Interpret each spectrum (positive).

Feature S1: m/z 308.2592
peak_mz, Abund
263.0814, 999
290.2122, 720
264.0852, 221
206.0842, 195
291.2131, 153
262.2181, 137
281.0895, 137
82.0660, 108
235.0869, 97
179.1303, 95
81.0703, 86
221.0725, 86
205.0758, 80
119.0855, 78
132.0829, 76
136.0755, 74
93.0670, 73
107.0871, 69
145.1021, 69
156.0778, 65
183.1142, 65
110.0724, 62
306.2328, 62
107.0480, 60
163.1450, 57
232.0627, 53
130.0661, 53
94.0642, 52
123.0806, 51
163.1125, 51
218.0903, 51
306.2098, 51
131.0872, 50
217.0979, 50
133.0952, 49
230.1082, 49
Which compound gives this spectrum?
Mass differences fit C2H6O to 262.2181. Fragments with one fitting formula: 136.0755 C8H10NO+, 123.0806 C8H11O+, 119.0855 C9H11+, 81.0703 C6H9+. Retention time: 4.5 min.

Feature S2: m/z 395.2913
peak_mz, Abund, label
377.2790, 999, C22H37N2O3+ (loss of H2O)
359.2694, 839, C22H35N2O2+ (loss of 2 H2O)
330.2435, 797, C21H32NO2+ (loss of CH7NO2)
163.0757, 741, C10H11O2+
245.1907, 617, C17H25O+
147.0809, 608, C10H11O+
151.0748, 453, C9H11O2+
161.0965, 430, C11H13O+
273.1851, 429, 
175.1130, 416, 
360.2548, 358, C22H34NO3+ (loss of H2O + NH3)
175.0757, 341, C11H11O2+
109.1017, 267, C8H13+
143.0847, 256, C11H11+
227.1796, 233, 
131.0853, 224, C10H11+
135.0800, 221, C9H11O+
157.1021, 220, C12H13+
185.0950, 220, 
81.0701, 219, C6H9+
255.1748, 219, 
331.2498, 218, 
393.2254, 217, 
70.0653, 211, C4H8N+
171.1181, 210, 
95.0854, 208, C7H11+
147.1175, 207, C11H15+
159.1177, 207, C12H15+
356.2648, 177, 
180.1000, 176, 
123.1154, 175, 
145.1016, 174, C11H13+
203.1070, 166, C13H15O2+
189.0918, 163, C12H13O2+
161.1326, 162, C12H17+
133.1008, 161, C10H13+
Which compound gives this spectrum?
Tentative composition C22H39N2O4+. A better scan would help confirm this. Estimated probability 0.85. Retention time: 5.0 min.

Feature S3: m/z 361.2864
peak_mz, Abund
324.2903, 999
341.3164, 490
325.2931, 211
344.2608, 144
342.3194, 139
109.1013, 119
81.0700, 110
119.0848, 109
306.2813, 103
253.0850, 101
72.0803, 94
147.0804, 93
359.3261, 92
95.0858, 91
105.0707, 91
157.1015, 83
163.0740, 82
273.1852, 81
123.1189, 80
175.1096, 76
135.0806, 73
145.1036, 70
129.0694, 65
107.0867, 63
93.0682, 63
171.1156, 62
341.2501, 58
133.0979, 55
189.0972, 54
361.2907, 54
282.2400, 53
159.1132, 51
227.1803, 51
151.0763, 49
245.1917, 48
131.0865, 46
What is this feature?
Fragments with one fitting formula: 159.1132 C7H15N2O2+, 157.1015 C12H13+, 135.0806 C9H11O+, 129.0694 C10H9+, 109.1013 C8H13+, 95.0858 C7H11+, 81.0700 C6H9+, 72.0803 C4H10N+. Retention time: 5.2 min.

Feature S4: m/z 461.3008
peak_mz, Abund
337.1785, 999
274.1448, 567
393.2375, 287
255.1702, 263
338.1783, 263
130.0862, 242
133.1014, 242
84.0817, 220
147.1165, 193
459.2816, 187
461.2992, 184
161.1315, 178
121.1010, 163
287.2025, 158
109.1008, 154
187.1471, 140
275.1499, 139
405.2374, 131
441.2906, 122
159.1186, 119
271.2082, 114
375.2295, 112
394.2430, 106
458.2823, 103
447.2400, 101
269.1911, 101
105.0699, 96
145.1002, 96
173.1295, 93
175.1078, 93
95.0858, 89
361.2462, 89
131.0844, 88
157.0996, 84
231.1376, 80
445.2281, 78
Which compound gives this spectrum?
Mass differences fit C4H8 to 405.2374, C5H8 to 393.2375. Fragments with one fitting formula: 147.1165 C11H15+, 133.1014 C10H13+, 130.0862 C6H12NO2+, 121.1010 C9H13+, 109.1008 C8H13+, 105.0699 C8H9+, 95.0858 C7H11+. Retention time: 5.3 min.

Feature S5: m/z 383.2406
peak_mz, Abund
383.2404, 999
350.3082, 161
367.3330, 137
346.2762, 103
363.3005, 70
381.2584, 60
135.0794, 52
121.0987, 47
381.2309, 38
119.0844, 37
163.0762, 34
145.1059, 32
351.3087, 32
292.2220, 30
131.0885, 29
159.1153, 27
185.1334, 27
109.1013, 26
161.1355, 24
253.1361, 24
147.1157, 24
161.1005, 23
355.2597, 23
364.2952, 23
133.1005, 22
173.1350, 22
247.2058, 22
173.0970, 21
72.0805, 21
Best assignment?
Fragments with one fitting formula: 109.1013 C8H13+, 72.0805 C4H10N+. Retention time: 5.5 min.

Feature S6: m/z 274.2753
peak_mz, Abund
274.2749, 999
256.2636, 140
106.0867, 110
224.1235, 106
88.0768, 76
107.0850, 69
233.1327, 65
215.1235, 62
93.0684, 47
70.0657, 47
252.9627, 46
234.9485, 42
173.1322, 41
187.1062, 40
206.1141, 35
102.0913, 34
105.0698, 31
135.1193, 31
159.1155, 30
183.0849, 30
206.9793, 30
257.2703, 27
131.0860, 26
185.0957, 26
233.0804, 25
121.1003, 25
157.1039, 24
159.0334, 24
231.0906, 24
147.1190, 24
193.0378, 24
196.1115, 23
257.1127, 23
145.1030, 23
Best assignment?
Composition C16H36NO2+; not identified further. A better scan would help confirm this. Retention time: 5.6 min.

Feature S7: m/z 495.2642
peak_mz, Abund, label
449.2533, 999, 
467.2688, 574, C23H39N4O4S+ (loss of CO)
431.2466, 528, C23H35N4O2S+ (loss of CH2O2 + H2O)
413.2387, 479, C23H33N4OS+ (loss of CH6O4)
149.0978, 405, 
450.2612, 344, 
465.2526, 343, C23H37N4O4S+ (loss of CH2O)
432.2558, 269, C23H36N4O2S+•
493.2973, 243, 
161.1309, 232, 
447.2344, 229, 
135.1165, 218, C10H15+
107.0869, 208, 
149.1327, 207, C11H17+
357.2801, 198, 
133.1028, 189, 
121.0998, 185, 
414.2312, 178, C21H36NO5S+ (loss of C3H3N3)
443.2749, 161, 
187.1488, 150, C14H19+
189.1311, 148, C10H21OS+
157.1026, 146, 
468.2751, 146, 
159.1176, 142, C12H15+
81.0718, 133, 
147.1175, 130, C11H15+
397.2451, 129, C19H33N4O5+ (loss of C5H6S)
145.1014, 128, C11H13+
397.2741, 125, 
175.1512, 122, C10H23S+
95.0861, 121, C7H11+
109.1019, 119, C8H13+
452.2776, 119, 
225.1258, 115, C14H15N3+•
105.0713, 114, 
333.1755, 111, 
Which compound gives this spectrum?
Tentative composition C24H39N4O5S+. Estimated probability 0.56. Retention time: 5.8 min.
Possible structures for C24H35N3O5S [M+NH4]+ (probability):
CC12CCC3C(CCC4(O)CC(O)CCC34C=NNC(N)=S)C1(O)CCC2C1=CC(=O)OC1: 39%
other: 61%

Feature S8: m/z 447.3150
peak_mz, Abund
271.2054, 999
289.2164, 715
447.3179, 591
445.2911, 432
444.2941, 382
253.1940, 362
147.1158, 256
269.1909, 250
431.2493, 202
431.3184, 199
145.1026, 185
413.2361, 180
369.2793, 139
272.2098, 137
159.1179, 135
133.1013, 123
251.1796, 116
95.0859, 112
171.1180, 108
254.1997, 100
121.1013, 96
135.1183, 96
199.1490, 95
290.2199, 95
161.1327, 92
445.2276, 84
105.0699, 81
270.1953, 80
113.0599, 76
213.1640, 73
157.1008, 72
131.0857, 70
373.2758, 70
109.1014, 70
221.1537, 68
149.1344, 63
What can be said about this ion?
Fragments with one fitting formula: 161.1327 C12H17+, 157.1008 C12H13+, 133.1013 C10H13+, 131.0857 C10H11+, 121.1013 C9H13+, 113.0599 C6H9O2+, 109.1014 C8H13+, 105.0699 C8H9+, 95.0859 C7H11+. Retention time: 5.8 min.

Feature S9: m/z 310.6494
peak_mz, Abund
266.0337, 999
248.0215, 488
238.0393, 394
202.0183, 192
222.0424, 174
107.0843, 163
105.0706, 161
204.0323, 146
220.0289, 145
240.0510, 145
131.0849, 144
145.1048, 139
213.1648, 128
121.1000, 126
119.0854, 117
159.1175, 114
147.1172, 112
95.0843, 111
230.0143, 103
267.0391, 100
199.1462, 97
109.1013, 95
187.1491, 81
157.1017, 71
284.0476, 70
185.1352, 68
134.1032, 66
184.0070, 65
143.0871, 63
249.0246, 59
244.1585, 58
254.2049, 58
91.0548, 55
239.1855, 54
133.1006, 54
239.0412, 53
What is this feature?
Fragments with one fitting formula: 109.1013 C8H13+, 91.0548 C7H7+. Retention time: 6.4 min.

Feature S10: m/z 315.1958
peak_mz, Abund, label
187.1123, 999, C13H15O+
213.1271, 181, C15H17O+
199.1129, 156, 
315.1917, 146, 
171.0816, 143, 
227.1418, 103, 
145.0646, 102, C10H9O+
188.1155, 101, 
131.0856, 91, C10H11+
147.0804, 90, C10H11O+
157.0666, 63, 
173.0964, 54, C12H13O+
117.0702, 53, C9H9+
269.1923, 43, 
147.1161, 43, C11H15+
119.0854, 42, C9H11+
95.0849, 41, C7H11+
133.1006, 41, C10H13+
209.1305, 41, 
143.0850, 40, C11H11+
Identity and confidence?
Tentatively CC(C)c1ccc2c(c1)C(=O)CC1C(C)(C(=O)O)CCCC21C (C20H26O3, [M+H]+). Estimated probability 0.65. Retention time: 6.5 min.
Possible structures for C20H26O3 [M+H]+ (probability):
CC(C)c1ccc2c(c1)C(=O)CC1C(C)(C(=O)O)CCCC21C: 65%
CC(C)c1ccc2c(c1)C(=O)CC1C(C)(C)CCCC21C(=O)O: 6%
CC(C)c1ccc2c(c1)C(=O)CC1C(C)(OC=O)CCCC21C: 5%
CC(C)c1ccc2c(c1)CC(=O)C1C(C)(C(=O)O)CCCC21C: 4%
CC(C)c1ccc2c(c1)C(=O)CC1(C)C(C(=O)O)CCCC21C: 4%
other: 16%

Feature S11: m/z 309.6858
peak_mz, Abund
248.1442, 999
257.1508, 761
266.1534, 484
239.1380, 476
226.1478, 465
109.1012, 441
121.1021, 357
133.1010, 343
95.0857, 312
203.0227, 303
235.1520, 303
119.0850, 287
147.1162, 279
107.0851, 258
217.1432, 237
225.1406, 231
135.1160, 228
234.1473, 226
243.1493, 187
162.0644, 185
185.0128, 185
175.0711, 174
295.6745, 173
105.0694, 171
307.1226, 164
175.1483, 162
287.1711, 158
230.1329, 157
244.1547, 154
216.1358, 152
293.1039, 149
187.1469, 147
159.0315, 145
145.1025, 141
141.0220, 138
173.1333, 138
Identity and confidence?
Fragments with one fitting formula: 109.1012 C8H13+, 107.0851 C8H11+, 105.0694 C8H9+, 95.0857 C7H11+. Retention time: 6.8 min.

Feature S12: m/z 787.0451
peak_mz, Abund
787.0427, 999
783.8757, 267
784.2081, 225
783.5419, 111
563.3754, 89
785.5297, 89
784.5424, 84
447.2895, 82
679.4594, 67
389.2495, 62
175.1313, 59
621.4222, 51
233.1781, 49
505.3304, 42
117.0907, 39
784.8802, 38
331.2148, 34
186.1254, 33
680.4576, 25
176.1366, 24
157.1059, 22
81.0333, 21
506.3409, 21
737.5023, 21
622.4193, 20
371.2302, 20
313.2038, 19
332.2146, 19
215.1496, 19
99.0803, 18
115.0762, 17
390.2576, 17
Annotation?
Fragments with one fitting formula: 117.0907 C6H13O2+, 99.0803 C6H11O+, 81.0333 C5H5O+. Retention time: 9.9 min.

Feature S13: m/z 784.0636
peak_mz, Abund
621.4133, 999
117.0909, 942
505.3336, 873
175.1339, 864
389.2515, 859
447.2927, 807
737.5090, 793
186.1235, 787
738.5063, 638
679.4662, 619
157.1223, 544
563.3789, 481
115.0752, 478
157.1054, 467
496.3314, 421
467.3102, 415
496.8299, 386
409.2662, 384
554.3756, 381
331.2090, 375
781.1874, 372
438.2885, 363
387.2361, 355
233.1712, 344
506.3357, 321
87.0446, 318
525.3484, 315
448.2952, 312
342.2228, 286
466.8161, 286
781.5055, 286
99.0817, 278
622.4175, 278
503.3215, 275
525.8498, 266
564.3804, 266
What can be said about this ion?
Fragments with one fitting formula: 157.1223 C9H17O2+, 117.0909 C6H13O2+, 115.0752 C6H11O2+, 87.0446 C4H7O2+. Retention time: 9.9 min.

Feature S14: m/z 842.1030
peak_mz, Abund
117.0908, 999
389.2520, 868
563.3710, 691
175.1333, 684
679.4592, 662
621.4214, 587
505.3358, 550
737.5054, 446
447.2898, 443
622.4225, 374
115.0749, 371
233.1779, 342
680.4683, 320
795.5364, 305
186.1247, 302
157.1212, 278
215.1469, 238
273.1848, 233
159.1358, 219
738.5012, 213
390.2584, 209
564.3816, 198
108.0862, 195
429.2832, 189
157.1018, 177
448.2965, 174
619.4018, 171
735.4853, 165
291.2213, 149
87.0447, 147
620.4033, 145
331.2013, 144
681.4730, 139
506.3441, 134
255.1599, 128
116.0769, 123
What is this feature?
Fragments with one fitting formula: 157.1018 C12H13+, 117.0908 C6H13O2+. Retention time: 10.3 min.

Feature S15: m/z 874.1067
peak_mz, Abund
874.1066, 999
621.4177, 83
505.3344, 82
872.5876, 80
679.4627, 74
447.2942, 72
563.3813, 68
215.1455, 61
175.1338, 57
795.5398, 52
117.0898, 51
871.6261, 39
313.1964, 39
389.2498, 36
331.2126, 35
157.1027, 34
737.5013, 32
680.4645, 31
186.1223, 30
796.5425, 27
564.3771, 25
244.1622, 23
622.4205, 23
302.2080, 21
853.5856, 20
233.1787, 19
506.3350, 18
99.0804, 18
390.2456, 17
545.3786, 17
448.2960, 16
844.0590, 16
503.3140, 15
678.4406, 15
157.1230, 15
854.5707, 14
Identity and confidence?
Fragments with one fitting formula: 99.0804 C6H11O+. Retention time: 10.5 min.

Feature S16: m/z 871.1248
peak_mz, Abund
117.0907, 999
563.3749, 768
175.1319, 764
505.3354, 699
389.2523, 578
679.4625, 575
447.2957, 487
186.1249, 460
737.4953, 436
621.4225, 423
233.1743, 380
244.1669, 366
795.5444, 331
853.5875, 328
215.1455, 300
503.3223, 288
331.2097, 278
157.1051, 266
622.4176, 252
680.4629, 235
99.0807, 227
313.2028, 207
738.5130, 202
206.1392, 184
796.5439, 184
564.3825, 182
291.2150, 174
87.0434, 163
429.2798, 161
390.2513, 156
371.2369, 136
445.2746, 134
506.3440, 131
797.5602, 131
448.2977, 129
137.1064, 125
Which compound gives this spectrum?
Fragments with one fitting formula: 117.0907 C6H13O2+, 99.0807 C6H11O+. Retention time: 10.5 min.

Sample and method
Source: Mus musculus
Mass spectrometer: maXis
Preparation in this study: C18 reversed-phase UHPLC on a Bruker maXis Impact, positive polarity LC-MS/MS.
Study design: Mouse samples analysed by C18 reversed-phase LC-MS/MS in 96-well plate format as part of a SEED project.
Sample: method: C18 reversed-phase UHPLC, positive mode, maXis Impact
Dataset: SEED - select analysis files
